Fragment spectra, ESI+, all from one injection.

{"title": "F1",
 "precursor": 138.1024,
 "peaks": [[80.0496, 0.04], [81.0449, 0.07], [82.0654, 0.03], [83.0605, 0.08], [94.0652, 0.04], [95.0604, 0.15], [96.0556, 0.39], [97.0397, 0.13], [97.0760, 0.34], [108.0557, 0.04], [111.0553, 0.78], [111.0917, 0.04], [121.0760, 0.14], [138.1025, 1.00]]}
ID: Ion formula C7H12N3+; adduct and structure open. tR 11.2 min.
Peaks:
  80.0496: C5H6N+ (C2H6N2 lost)
  81.0449: C4H5N2+ (C3H7N lost)
  82.0654: C5H8N+ (C2H4N2 lost)
  83.0605: C4H7N2+ (C3H5N lost)
  94.0652: C6H8N+ (CH4N2 lost)
  95.0604: C5H7N2+ (C2H5N lost)
  96.0556: C4H6N3+ (C3H6 lost)
  97.0760: C5H9N2+ (C2H3N lost)
  108.0557: C5H6N3+ (C2H6 lost)
  111.0917: C6H11N2+ (HCN lost)
  121.0760: C7H9N2+ (NH3 lost)
  138.1025: C7H12N3+ (precursor)

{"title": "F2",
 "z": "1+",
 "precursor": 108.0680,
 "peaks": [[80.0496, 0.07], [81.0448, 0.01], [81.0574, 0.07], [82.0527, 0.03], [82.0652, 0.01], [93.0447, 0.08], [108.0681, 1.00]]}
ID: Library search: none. Formula: undetermined. Neutral losses: HCN to 81.0574. By mass alone: 93.0447 C5H5N2+, 81.0448 C4H5N2+, 80.0496 C5H6N+. tR 12.0 min.

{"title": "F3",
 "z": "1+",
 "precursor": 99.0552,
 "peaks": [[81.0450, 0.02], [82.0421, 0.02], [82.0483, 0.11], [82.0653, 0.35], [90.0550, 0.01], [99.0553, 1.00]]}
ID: Tentative composition C4H7N2O+. tR 12.3 min.

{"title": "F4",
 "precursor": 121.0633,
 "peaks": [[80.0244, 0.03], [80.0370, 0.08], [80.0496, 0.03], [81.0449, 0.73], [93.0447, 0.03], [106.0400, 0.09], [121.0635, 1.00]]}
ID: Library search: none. Formula: undetermined. By mass alone: 106.0400 C5H4N3+, 81.0449 C4H5N2+. tR 12.8 min.

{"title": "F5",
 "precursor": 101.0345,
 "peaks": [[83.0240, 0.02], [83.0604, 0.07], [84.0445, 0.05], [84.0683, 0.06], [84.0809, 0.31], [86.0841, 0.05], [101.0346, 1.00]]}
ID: C3H5N2O2+; most likely C3H4N2O2 as [M+H]+. No structure assigned. tR 12.9 min.

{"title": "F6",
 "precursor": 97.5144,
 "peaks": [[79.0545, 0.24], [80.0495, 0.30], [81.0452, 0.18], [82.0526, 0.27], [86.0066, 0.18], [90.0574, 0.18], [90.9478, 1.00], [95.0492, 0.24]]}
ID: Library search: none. Formula: undetermined. tR 13.2 min.

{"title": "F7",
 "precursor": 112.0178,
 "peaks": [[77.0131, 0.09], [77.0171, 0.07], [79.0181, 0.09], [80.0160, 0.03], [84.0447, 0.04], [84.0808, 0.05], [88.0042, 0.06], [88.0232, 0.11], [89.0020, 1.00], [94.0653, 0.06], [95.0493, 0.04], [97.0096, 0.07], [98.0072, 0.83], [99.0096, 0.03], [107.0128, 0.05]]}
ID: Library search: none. Formula: undetermined. tR 13.6 min.

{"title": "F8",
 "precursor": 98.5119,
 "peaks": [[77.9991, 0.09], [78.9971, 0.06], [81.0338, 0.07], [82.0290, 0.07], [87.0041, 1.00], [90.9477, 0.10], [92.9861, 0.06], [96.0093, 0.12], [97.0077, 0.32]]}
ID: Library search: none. Formula: undetermined. tR 14.2 min.

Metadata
Acquired on: Q Exactive
Sample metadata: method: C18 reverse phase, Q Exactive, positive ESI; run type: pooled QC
Title: Lab ETNP 2017 and 2018
MassIVE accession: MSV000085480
